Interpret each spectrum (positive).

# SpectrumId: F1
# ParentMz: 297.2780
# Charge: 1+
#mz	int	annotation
55.0545	62	C4H7+
57.0701	67	C4H9+
67.0542	47	C5H7+
69.0698	100	C5H9+
71.0854	36	C5H11+
79.0541	31	C6H7+
81.0697	70	C6H9+
83.0490	7	C5H7O+
83.0854	63	C6H11+
85.1010	20	C6H13+
91.0537	8	C7H7+
93.0697	46	C7H9+
95.0853	62	C7H11+
97.0647	27	C6H9O+
97.1010	51	C7H13+
107.0853	40	C8H11+ (loss of C11H26O2)
109.1009	34	C8H13+ (loss of C11H24O2)
111.0802	16	C7H11O+ (loss of C12H26O)
111.1165	20	C8H15+ (loss of C11H22O2)
121.1009	52	C9H13+ (loss of C10H24O2)
123.1165	14	C9H15+ (loss of C10H22O2)
125.0958	14	C8H13O+ (loss of C11H24O)
135.1165	48	C10H15+ (loss of C9H22O2)
137.1321	8	C10H17+ (loss of C9H20O2)
139.1113	12	C9H15O+ (loss of C10H22O)
149.1322	31	C11H17+ (loss of C8H20O2)
153.1271	10	C10H17O+ (loss of C9H20O)
163.1478	19	C12H19+ (loss of C7H18O2)
165.1635	7	C12H21+ (loss of C7H16O2)
167.1427	6	C11H19O+ (loss of C8H18O)
177.1636	11
191.1792	8
247.2415	68	C18H31+ (loss of CH6O2)
265.2521	53	C18H33O+ (loss of CH4O)
279.2321	17
297.2777	16	precursor
//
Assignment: Tentatively the lipid FA 18:1 methyl ester (C19H36O2, [M+H]+). Confidence 0.65. RT = 13 s

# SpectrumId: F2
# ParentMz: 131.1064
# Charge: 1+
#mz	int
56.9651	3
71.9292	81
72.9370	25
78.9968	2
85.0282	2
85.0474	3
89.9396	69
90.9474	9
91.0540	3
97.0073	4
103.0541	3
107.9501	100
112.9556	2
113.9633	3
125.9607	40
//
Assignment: Ion formula probably C7H15O2+. Much of the strong signal is not assigned to this ion. RT = 14 s

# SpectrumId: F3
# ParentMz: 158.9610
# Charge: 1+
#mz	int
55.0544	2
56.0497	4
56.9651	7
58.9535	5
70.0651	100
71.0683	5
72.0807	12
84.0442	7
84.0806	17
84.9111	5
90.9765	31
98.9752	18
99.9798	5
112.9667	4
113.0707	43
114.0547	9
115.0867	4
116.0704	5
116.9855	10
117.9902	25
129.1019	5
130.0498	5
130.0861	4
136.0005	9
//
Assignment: Probably not a sample metabolite as such: iron adduct ion, FeC3H5NO3+. This scan alone may not settle the call. Confidence 0.95. RT = 14 s

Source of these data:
Mass spectrometer: Q Exactive
Run type: pooled QC
Method: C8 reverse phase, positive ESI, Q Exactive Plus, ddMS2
Dataset: Mice GIMap Stomach Positive
